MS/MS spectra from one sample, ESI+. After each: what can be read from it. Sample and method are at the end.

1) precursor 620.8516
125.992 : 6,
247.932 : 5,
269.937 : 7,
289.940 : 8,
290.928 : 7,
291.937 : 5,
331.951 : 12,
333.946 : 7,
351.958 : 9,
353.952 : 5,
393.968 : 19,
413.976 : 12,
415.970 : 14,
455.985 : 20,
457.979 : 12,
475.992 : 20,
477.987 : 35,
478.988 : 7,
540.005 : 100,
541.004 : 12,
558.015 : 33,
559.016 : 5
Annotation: Reads as inorganic or metal-containing ion. Retention 280 s.

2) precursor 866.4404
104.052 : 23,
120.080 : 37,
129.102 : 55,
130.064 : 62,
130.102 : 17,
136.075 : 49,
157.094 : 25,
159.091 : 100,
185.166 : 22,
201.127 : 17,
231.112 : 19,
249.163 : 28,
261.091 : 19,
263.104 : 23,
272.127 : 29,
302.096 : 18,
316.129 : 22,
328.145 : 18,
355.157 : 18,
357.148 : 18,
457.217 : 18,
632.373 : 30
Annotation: Fragments with one fitting formula: 120.080 C8H10N+. Often a marker: 120.080 (phenylalanine immonium); isomers are possible. Retention 363 s.

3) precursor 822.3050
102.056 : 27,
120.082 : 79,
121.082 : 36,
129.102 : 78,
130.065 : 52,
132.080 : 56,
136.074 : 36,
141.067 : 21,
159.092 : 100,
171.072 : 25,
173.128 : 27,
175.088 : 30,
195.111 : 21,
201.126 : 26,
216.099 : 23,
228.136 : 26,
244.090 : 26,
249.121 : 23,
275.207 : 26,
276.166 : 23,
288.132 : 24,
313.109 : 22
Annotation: Fragments with one fitting formula: 132.080 C9H10N+, 130.065 C9H8N+, 120.082 C8H10N+, 102.056 C4H8NO2+. Often a marker: 130.065 (indole methylene), 120.082 (phenylalanine immonium); isomers are possible. Retention 365 s.

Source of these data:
Instrument: maXis
Sample metadata: run type: blank; method: aqueous extract, maXis
Project: Human dataset
